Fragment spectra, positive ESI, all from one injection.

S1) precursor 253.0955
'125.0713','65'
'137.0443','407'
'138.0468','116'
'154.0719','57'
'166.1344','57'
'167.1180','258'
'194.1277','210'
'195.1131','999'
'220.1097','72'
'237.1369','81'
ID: By mass alone: 125.0713 C6H9N2O+. It comes off at 36 s.

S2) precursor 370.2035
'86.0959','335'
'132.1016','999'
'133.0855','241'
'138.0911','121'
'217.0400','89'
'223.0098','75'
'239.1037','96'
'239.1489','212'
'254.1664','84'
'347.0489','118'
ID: By mass alone: 133.0855 C6H13O3+, 132.1016 C6H14NO2+, 86.0959 C5H12N+. Often a marker: 133.0855 (polyethylene glycol unit), 86.0959 (leucine or isoleucine immonium); isomers are possible. It comes off at 37 s.

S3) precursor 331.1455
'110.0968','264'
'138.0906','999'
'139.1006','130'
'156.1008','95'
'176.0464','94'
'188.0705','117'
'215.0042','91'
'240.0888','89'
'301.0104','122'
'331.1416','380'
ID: By mass alone: 110.0968 C7H12N+. It comes off at 52 s.

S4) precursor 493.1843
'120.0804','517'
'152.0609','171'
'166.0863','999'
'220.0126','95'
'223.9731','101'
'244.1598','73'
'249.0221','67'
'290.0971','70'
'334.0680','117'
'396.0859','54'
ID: By mass alone: 166.0863 C9H12NO2+, 120.0804 C8H10N+. Often a marker: 120.0804 (phenylalanine immonium); isomers are possible. It comes off at 73 s.

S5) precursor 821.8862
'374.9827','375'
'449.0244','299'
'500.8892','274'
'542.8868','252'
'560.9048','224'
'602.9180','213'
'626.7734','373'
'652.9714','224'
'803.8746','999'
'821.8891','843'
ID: Precursor loses H2O to 803.8746. It comes off at 74 s.

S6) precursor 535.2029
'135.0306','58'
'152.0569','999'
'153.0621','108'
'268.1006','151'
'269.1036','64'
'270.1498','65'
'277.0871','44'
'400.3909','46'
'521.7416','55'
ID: Tentative composition C20H27N10O8+. Another ion of the same compound would help confirm this. It comes off at 80 s.

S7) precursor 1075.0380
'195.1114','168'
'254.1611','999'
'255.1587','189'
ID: Tentative composition C69H136NO6+. It comes off at 102 s.

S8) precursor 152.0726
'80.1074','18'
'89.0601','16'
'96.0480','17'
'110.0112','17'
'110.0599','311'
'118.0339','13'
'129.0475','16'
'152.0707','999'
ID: By mass alone: 89.0601 C4H9O2+. It comes off at 107 s.

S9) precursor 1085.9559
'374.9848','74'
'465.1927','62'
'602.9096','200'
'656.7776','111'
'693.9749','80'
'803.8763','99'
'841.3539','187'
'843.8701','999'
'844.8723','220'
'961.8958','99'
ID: Tentative composition C64H130N2O8P+. It comes off at 111 s.

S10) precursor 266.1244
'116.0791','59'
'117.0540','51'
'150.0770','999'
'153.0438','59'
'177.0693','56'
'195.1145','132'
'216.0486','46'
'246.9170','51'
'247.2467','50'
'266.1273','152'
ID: By mass alone: 150.0770 C6H8N5+, 117.0540 C5H9O3+. It comes off at 122 s.

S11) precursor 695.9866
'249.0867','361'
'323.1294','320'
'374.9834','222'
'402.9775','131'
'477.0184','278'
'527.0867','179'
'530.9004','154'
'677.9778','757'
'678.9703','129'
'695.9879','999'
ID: Not annotated. It comes off at 124 s.

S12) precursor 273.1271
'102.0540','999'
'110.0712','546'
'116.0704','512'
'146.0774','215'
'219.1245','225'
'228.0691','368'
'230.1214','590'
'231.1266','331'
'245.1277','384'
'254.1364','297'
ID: Precursor loses HNCO to 230.1214, C2H7N to 228.0691. By mass alone: 116.0704 C5H10NO2+. It comes off at 126 s.

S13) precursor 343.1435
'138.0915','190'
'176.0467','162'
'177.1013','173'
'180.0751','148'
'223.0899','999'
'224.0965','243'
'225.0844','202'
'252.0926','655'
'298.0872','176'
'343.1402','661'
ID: By mass alone: 138.0915 C8H12NO+. It comes off at 132 s.

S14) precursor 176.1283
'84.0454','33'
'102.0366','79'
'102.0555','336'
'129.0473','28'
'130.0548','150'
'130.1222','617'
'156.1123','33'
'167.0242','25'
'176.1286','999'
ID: Precursor loses CH2O2 to 130.1222. Tentative composition C8H18NO3+. Another ion of the same compound would help confirm this. It comes off at 135 s.

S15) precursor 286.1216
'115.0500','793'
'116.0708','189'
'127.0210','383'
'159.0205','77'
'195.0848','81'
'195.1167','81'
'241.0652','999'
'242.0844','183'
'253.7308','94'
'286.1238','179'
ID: By mass alone: 116.0708 C5H10NO2+, 115.0500 C4H7N2O2+. It comes off at 137 s.

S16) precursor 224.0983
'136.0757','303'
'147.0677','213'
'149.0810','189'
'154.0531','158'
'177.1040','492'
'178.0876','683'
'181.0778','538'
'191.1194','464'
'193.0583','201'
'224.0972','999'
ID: Unassigned. It comes off at 137 s.

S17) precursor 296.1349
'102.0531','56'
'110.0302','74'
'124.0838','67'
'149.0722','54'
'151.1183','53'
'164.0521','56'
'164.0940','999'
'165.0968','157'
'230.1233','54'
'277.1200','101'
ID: Tentatively n6-ethyladenosine, CCNc1ncnc2c1ncn2C1OC(CO)C(O)C1O or a related isomer (C12H17N5O4, [M+H]+). This scan alone may not settle the call. It comes off at 139 s.
Possible structures for C12H17N5O4 [M+H]+ (probability): 29% n6-ethyladenosine, CCNc1ncnc2c1ncn2C1OC(CO)C(O)C1O; 6% N6,N6-Dimethyladenosine, CN(C)c1ncnc2c1ncn2C1OC(CO)C(O)C1O; 65% other

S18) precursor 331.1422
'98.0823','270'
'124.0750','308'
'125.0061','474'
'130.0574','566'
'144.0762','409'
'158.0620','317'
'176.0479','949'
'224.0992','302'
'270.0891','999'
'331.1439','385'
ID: By mass alone: 144.0762 C5H10N3O2+. It comes off at 140 s.

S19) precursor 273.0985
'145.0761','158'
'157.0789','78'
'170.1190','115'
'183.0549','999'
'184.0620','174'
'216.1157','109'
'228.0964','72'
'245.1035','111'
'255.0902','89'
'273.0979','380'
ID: Precursor loses CO to 245.1035. Main product ions: 245.1035 C12H13N4O2+, 183.0549 C11H7N2O+, 145.0761 C9H9N2+. Tentative composition C13H13N4O3+. It comes off at 142 s.

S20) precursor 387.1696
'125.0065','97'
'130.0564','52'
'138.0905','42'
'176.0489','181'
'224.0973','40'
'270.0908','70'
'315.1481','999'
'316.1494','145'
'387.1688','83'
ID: Formula candidates: C16H27N4O5S+ (66% of fragment height). It comes off at 142 s.

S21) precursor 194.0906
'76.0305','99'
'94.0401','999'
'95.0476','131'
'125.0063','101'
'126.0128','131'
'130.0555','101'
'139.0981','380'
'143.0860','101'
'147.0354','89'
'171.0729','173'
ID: By mass alone: 94.0401 C4H4N3+. It comes off at 143 s.

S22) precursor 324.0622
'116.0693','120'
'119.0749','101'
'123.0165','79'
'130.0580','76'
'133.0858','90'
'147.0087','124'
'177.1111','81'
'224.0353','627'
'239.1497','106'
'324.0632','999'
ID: [M+Na]+ of C11H15N3O5S, probably CNC(=C[N+](=O)[O-])NCCSCc1ccc(C(=O)O)o1. Class: Furans. Another ion of the same compound would help confirm this. It comes off at 158 s.

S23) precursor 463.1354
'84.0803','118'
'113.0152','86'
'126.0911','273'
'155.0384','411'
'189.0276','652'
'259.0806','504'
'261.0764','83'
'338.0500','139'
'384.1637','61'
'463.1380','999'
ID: By mass alone: 126.0911 C7H12NO+, 84.0803 C5H10N+. Often a marker: 84.0803 (lysine or pipecolate immonium); isomers are possible. It comes off at 159 s.

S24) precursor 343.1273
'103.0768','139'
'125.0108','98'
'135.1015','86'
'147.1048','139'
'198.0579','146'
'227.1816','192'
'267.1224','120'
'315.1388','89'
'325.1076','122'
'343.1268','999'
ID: Composition C16H20N2NaO5+; not identified further. Another ion of the same compound would help confirm this. It comes off at 171 s.

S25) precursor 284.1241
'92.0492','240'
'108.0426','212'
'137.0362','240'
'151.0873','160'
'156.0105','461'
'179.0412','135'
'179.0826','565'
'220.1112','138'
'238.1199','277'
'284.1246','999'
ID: By mass alone: 92.0492 C6H6N+. It comes off at 180 s.

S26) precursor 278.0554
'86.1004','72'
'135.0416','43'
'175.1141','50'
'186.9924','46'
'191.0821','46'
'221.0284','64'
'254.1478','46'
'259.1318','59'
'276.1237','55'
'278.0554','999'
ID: Precursor loses C3H9NO2 to 186.9924. Composition C12H14ClNNaO3+; not identified further. Another ion of the same compound would help confirm this. It comes off at 205 s.

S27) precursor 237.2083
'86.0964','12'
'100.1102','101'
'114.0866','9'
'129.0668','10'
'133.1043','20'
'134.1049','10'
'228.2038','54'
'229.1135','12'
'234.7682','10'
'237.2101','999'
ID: By mass alone: 86.0964 C5H12N+. It comes off at 215 s.

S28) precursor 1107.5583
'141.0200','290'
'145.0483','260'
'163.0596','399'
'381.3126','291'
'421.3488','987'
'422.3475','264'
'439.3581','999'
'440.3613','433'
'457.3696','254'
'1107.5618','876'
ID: Composition C53H87O24+; not identified further. This scan alone may not settle the call. It comes off at 222 s.

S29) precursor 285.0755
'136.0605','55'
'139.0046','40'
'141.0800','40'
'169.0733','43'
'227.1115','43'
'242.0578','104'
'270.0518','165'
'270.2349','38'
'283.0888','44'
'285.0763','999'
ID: Composition C16H13O5+; not identified further. It comes off at 225 s.

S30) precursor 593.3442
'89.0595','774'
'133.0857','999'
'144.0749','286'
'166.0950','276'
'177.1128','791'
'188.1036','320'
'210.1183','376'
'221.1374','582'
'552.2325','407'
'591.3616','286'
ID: By mass alone: 133.0857 C6H13O3+, 89.0595 C4H9O2+. Often a marker: 133.0857 (polyethylene glycol unit), 89.0595 (polyethylene glycol unit); isomers are possible. It comes off at 226 s.

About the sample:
Organism or sample type: Homo sapiens
Mass spectrometer: maXis
Study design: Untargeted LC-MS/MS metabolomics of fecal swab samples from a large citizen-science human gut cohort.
Clinical group: unhealthy (not otherwise specified)
Material: feces
Extract: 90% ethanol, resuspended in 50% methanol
Project: AmericanGut3K dataset
